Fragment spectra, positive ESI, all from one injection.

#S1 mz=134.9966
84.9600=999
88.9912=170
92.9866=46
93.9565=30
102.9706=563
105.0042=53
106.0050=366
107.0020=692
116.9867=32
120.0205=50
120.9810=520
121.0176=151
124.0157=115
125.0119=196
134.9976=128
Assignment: Likely calcium adduct ion: CaC2H7O4+. Retention 527 s.

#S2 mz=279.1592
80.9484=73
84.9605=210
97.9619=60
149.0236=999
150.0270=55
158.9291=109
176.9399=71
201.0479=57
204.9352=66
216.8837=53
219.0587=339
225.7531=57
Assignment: C16H23O4+; most likely C16H22O4 as [M+H]+. No structure assigned. Likely class: Benzene and substituted derivatives. Retention 528 s.
Candidates for C16H22O4 [M+H]+, with the chance of each: Dibutyl phthalate, CCCCOC(=O)c1ccccc1C(=O)OCCCC: 30%; Diisobutyl phthalate, CC(C)COC(=O)c1ccccc1C(=O)OCC(C)C: 8%; other: 62%
Fragment ions: 149.0236 C8H5O3+

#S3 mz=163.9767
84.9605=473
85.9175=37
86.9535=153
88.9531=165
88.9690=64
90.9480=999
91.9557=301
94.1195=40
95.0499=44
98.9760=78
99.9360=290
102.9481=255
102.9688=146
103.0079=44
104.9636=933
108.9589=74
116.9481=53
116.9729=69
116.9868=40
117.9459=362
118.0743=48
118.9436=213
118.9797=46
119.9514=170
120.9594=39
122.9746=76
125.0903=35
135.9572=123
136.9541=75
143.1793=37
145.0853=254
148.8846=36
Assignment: Reads as inorganic or metal-containing ion. Retention 529 s.

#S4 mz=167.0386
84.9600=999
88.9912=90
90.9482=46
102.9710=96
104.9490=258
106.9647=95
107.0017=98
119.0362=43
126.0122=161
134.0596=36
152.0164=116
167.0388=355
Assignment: The ion is C6H7N4S+. Much of the strong signal is not assigned to this ion. Retention 529 s.

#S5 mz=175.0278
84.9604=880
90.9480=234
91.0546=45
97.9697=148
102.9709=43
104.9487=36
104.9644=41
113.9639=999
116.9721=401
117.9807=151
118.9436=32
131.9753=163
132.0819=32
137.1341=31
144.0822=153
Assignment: Reads as inorganic or metal-containing ion. Retention 529 s.

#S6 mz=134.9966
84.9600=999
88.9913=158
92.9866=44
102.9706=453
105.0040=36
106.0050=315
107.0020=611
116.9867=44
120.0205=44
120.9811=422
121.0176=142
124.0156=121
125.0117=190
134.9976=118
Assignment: Likely calcium adduct ion: CaC2H7O4+. Retention 535 s.

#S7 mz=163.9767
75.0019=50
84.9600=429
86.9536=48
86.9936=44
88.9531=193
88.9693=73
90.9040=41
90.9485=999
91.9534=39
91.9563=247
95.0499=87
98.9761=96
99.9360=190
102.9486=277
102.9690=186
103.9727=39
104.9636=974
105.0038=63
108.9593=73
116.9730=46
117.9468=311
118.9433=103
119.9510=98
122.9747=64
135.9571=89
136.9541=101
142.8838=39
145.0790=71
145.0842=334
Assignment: Reads as inorganic or metal-containing ion. Retention 535 s.

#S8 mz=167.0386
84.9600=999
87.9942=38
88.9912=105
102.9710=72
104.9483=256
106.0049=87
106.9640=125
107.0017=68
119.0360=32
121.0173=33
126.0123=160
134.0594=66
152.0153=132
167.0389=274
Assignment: The ion is C6H7N4S+. Much of the strong signal is not assigned to this ion. Retention 535 s.

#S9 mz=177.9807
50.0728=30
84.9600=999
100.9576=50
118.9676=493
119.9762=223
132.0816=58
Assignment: Reads as inorganic or metal-containing ion. Retention 538 s.

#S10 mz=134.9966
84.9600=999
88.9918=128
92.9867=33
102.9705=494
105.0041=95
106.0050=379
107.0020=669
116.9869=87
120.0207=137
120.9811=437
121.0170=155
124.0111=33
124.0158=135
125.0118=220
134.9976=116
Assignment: Likely calcium adduct ion: CaC2H7O4+. Retention 538 s.

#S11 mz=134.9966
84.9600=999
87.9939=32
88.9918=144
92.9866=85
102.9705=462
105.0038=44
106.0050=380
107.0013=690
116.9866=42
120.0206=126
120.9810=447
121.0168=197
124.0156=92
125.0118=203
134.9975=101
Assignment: Likely calcium adduct ion: CaC2H7O4+. Retention 542 s.

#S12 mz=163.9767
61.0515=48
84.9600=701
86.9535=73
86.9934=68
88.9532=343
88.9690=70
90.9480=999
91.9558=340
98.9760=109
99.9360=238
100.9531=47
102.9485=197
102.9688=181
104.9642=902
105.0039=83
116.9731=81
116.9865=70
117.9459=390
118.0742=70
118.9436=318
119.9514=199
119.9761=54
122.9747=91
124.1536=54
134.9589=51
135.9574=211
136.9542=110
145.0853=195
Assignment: Reads as inorganic or metal-containing ion. Retention 542 s.

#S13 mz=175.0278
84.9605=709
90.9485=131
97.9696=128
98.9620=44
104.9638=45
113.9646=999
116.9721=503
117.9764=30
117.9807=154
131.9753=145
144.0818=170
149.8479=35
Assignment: Reads as inorganic or metal-containing ion. Retention 543 s.

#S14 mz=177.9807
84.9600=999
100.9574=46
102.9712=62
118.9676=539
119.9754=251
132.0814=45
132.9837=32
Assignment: Reads as inorganic or metal-containing ion. Retention 543 s.

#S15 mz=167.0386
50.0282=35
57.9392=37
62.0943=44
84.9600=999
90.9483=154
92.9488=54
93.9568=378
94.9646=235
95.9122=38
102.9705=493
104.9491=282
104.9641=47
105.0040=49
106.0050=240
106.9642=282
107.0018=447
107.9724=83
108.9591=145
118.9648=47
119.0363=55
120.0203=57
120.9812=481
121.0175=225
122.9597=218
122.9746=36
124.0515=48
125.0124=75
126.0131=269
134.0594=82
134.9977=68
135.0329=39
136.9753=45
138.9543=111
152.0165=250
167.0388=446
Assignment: The ion is C6H7N4S+. A better scan would help confirm this. Much of the strong signal is not assigned to this ion. Retention 543 s.

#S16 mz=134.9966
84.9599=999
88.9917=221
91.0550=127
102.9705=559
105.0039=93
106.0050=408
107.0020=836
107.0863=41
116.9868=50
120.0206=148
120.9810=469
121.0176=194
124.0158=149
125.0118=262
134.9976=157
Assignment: Likely calcium adduct ion: CaC2H7O4+. Retention 546 s.

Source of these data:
Instrument: Thermo Fusion
Material: metabolite standards
Run type: standard
Project: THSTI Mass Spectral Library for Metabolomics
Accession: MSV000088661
